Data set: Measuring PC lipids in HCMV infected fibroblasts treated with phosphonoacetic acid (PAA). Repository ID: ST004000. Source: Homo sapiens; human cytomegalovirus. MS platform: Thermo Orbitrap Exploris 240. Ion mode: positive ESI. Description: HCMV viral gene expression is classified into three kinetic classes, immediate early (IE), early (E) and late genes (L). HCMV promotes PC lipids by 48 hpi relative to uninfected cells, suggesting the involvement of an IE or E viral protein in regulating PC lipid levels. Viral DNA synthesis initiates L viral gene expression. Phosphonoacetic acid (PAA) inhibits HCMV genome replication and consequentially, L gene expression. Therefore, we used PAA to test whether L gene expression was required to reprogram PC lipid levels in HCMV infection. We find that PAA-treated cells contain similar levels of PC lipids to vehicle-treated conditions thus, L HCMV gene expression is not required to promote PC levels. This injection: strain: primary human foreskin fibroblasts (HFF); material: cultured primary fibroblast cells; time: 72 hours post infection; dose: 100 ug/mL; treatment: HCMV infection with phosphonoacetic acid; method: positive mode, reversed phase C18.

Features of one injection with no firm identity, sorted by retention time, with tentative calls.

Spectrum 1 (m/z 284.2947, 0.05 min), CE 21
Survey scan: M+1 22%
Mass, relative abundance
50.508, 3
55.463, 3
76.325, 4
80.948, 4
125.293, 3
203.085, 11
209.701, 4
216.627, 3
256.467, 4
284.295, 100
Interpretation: Best ion formula, uncertain: C18H38NO+. This scan alone may not settle the call.

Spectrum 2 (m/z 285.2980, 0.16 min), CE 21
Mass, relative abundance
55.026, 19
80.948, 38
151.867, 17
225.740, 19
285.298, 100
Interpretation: Best ion formula, uncertain: C18H38NO+. What was isolated is the M+1 isotope of that ion. The spectrum may be mixed.

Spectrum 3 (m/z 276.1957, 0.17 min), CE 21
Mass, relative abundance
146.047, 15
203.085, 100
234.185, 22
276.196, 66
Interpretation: Best ion formula, uncertain: C17H26NO2+. This scan alone may not settle the call. Much of the strong signal is not assigned to this ion.

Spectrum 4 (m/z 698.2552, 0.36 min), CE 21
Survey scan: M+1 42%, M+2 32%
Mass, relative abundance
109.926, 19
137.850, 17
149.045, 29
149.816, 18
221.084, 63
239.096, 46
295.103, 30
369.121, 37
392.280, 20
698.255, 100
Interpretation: Reads as siloxane background ion.

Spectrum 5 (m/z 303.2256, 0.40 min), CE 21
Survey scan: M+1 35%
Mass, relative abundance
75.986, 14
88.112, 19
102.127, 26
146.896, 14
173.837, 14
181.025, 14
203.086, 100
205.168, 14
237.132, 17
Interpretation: Formula: undetermined. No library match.

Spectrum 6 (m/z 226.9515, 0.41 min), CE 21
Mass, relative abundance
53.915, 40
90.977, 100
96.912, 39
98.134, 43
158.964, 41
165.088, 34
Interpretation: Reads as inorganic or metal-containing ion.

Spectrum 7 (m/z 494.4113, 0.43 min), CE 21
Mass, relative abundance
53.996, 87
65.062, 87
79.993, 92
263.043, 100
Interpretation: Best ion formula, uncertain: C30H54NO4+. What was isolated is the M+2 isotope of that ion.

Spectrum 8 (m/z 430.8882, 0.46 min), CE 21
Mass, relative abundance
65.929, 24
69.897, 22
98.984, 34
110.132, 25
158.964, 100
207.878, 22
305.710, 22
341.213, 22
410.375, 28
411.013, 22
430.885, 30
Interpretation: Reads as inorganic or metal-containing ion. The spectrum may be mixed.

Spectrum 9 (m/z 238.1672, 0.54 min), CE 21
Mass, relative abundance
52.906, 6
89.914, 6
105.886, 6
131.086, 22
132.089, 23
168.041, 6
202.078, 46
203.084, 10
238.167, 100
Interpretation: Formula: undetermined. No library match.

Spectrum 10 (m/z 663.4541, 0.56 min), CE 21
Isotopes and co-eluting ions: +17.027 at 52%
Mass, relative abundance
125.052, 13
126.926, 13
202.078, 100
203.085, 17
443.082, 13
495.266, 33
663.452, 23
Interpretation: Tentative formulas, best first: C42H64O4P+, score 0.42. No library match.

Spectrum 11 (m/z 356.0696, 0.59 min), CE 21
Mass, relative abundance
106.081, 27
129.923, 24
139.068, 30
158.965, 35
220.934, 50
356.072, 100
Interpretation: Reads as inorganic or metal-containing ion.

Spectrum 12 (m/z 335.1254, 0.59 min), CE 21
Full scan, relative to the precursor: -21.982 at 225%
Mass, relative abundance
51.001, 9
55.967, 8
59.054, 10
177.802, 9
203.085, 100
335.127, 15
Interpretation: Best ion formula, uncertain: C19H20NaO4+.
Chance of each structure for C19H20O4 [M+Na]+: Benzyl butyl phthalate, CCCCOC(=O)c1ccccc1C(=O)OCc1ccccc1 0.25; not listed 0.75
Peak assignments: 203.085: C16H11+; 335.127: C19H20NaO4+ (precursor)

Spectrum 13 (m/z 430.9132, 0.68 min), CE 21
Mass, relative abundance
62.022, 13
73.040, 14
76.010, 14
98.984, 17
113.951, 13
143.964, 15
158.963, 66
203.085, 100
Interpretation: Reads as inorganic or metal-containing ion. This scan alone may not settle the call. The spectrum may be mixed.

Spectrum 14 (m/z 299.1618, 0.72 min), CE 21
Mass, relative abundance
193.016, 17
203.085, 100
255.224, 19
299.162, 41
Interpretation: Best ion formula, uncertain: C17H24NaO3+. This ion alone may not settle the call. Much of the strong signal is not assigned to this ion. The spectrum may be mixed.

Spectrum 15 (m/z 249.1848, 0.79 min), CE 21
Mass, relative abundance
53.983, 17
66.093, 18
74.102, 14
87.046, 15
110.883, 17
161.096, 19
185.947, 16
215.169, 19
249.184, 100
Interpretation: Best ion formula, uncertain: C16H25O2+.

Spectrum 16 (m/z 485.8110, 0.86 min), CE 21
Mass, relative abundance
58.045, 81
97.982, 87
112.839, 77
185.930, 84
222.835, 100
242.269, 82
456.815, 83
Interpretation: Reads as inorganic or metal-containing ion.
